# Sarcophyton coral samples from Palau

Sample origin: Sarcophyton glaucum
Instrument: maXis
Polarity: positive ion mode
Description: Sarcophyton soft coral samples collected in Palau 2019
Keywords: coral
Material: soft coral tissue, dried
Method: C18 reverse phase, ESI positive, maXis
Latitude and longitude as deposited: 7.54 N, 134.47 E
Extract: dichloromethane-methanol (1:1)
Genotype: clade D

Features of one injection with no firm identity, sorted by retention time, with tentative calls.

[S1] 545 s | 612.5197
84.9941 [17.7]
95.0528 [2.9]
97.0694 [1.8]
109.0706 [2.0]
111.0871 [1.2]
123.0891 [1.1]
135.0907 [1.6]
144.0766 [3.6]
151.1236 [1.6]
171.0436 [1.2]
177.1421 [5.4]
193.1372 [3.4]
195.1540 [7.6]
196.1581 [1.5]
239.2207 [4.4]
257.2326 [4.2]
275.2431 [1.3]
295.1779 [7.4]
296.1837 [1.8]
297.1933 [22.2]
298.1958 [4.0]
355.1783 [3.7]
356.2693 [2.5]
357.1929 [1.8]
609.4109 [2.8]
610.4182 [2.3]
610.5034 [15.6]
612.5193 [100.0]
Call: Low-mass fragments fit 151.1236 C9H15N2+, 144.0766 C5H10N3O2+.

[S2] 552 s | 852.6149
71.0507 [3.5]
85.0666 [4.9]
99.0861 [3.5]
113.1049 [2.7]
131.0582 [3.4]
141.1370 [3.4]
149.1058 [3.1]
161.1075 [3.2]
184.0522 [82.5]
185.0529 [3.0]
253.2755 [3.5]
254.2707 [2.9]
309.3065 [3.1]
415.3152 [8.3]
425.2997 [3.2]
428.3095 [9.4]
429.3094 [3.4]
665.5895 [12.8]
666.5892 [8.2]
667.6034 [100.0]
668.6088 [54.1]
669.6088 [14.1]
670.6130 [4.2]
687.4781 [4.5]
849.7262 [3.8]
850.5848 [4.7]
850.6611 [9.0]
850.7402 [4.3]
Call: Best ion formula, uncertain: C48H87NO9P+.
Peak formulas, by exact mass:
- 667.6034 C45H79O3+ loss of C3H8NO6P
- 668.6088 C41H83NO3P+ loss of C7H4O6

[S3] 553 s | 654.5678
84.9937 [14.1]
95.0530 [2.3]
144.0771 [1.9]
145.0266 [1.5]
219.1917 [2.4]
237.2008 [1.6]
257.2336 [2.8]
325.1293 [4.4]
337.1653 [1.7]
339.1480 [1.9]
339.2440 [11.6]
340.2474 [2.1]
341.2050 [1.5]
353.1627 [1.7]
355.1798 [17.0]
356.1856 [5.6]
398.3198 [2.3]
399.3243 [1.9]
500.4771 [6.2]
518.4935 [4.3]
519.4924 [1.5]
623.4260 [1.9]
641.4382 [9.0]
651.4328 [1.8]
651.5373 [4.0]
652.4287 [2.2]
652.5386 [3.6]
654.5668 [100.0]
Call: Low-mass fragments fit 144.0771 C5H10N3O2+.

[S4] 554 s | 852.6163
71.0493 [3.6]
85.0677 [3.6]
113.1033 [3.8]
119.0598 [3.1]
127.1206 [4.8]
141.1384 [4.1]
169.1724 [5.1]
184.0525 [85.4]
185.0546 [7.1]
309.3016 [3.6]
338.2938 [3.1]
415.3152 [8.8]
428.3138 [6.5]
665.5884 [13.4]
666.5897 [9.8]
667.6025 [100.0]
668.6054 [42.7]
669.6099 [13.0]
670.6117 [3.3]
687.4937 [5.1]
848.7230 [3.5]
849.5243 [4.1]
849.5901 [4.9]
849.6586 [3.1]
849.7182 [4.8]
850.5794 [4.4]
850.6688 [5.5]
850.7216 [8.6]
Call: Best ion formula, uncertain: C48H87NO9P+.
Peak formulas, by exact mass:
- 428.3138 C20H47NO6P+
- 665.5884 C45H77O3+ loss of C3H10NO6P
- 667.6025 C45H79O3+ loss of C3H8NO6P
- 687.4937 C38H72O8P+ loss of C10H15NO

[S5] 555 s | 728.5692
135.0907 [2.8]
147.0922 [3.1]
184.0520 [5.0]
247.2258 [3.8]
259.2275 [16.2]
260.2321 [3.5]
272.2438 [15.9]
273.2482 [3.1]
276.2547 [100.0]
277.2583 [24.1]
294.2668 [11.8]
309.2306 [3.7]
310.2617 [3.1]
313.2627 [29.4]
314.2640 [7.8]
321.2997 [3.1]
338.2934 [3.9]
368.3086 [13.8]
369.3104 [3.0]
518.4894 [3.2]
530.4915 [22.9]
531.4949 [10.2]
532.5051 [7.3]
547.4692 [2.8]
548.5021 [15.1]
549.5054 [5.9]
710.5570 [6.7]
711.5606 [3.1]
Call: Best ion formula, uncertain: C41H78NO9+.

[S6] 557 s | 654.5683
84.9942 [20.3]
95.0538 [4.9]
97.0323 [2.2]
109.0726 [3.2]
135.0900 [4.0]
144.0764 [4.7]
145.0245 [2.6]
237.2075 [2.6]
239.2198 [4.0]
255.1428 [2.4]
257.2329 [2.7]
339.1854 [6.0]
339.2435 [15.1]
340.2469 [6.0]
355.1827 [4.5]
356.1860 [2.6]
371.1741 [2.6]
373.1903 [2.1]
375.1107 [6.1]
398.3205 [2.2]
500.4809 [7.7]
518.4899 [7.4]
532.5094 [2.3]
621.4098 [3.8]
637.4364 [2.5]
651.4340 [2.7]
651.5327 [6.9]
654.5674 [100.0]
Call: Low-mass fragments fit 144.0764 C5H10N3O2+.

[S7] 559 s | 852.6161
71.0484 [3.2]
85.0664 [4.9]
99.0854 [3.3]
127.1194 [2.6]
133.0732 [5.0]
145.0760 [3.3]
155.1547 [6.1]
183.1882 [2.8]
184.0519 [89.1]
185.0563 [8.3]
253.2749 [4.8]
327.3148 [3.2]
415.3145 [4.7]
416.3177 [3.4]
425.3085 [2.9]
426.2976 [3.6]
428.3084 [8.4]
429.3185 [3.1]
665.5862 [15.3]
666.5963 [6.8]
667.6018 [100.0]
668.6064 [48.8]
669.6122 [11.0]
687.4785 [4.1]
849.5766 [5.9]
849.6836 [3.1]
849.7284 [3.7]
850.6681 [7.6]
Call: Best ion formula, uncertain: C48H87NO9P+.
Peak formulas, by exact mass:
- 666.5963 C41H81NO3P+ loss of C7H6O6
- 667.6018 C45H79O3+ loss of C3H8NO6P

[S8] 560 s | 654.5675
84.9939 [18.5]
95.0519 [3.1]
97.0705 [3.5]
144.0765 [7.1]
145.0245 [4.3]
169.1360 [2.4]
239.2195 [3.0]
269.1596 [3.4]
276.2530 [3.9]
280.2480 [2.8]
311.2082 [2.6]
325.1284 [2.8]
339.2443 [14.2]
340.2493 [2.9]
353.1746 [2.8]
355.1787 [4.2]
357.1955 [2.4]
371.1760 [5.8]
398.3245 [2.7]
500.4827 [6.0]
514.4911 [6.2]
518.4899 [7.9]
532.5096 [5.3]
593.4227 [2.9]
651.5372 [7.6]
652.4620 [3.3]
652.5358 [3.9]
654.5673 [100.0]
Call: Low-mass fragments fit 144.0765 C5H10N3O2+.

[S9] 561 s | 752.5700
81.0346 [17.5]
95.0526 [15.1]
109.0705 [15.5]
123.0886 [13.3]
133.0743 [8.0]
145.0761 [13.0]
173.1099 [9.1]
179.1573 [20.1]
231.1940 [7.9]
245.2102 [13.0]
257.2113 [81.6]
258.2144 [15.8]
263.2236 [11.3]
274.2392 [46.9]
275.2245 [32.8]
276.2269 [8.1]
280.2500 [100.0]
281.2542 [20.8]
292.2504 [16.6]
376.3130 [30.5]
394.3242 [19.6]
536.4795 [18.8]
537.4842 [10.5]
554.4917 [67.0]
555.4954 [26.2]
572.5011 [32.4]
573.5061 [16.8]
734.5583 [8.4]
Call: Low-mass fragments fit 145.0761 C9H9N2+.

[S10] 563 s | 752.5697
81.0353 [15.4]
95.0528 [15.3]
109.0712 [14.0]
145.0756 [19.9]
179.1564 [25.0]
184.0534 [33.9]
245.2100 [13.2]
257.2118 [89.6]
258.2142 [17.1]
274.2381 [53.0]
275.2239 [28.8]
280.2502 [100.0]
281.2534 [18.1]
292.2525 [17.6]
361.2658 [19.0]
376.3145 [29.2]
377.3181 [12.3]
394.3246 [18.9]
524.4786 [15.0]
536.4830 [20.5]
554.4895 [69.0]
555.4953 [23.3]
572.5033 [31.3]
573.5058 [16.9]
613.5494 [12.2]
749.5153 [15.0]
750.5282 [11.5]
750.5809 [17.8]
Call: Neutral losses: C6H12O6 to 572.5033. Low-mass fragments fit 145.0756 C9H9N2+.

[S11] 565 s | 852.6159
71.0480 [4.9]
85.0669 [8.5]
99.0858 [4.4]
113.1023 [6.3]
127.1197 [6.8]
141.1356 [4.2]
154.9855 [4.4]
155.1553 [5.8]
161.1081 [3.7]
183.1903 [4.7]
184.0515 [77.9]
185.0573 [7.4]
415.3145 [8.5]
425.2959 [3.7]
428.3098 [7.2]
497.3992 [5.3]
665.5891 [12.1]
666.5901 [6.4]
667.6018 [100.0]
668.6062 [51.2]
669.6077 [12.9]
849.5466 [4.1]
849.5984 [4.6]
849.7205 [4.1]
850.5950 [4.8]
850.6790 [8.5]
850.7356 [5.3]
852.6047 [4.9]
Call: Best ion formula, uncertain: C48H87NO9P+.
Peak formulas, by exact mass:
- 497.3992 C33H53O3+
- 665.5891 C45H77O3+ loss of C3H10NO6P
- 667.6018 C45H79O3+ loss of C3H8NO6P
- 852.6047 C48H87NO9P+ (precursor)

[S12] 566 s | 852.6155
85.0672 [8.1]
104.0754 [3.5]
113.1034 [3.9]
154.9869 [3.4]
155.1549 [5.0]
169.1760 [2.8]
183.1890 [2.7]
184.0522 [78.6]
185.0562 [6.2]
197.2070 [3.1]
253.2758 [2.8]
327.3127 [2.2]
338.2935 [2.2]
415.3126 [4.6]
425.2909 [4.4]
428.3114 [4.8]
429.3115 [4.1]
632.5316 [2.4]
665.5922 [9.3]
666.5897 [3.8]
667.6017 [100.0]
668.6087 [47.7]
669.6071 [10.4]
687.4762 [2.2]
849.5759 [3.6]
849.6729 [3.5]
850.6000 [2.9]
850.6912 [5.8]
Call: Best ion formula, uncertain: C48H87NO9P+.
Peak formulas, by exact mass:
- 425.2909 C24H41O6+
- 429.3115 C24H46O4P+
- 667.6017 C45H79O3+ loss of C3H8NO6P
- 668.6087 C41H83NO3P+ loss of C7H4O6

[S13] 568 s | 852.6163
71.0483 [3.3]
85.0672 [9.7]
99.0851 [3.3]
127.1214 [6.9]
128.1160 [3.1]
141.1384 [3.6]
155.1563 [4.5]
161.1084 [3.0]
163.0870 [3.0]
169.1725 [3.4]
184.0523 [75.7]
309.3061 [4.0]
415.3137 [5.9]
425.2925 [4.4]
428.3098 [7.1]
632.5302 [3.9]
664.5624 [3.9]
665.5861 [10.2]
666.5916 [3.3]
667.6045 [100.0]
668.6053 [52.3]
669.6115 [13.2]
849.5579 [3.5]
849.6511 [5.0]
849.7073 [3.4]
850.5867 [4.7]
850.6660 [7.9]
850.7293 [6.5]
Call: Best ion formula, uncertain: C48H87NO9P+.
Peak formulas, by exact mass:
- 667.6045 C45H79O3+ loss of C3H8NO6P

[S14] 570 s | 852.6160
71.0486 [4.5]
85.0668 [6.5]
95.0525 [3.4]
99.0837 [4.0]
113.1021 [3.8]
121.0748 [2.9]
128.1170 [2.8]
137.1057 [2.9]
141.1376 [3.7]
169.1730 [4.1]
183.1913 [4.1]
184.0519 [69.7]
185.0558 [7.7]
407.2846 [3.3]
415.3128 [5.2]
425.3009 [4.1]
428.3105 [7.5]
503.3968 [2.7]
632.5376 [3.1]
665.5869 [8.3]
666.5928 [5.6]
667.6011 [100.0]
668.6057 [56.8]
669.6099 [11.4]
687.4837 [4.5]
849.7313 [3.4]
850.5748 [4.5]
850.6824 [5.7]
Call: Best ion formula, uncertain: C48H87NO9P+.
Peak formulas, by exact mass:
- 71.0486 C4H7O+
- 666.5928 C41H81NO3P+ loss of C7H6O6
- 667.6011 C45H79O3+ loss of C3H8NO6P

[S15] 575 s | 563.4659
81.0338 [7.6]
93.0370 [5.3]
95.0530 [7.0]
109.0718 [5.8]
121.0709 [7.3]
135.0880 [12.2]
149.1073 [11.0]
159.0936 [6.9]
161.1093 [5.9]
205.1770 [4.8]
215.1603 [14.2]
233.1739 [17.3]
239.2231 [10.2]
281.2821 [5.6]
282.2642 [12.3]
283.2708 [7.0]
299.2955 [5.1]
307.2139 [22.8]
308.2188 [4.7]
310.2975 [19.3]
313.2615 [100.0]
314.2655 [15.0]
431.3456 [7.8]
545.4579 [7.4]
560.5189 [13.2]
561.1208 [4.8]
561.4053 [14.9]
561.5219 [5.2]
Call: Low-mass fragments fit 149.1073 C9H13N2+, 81.0338 C5H5O+.
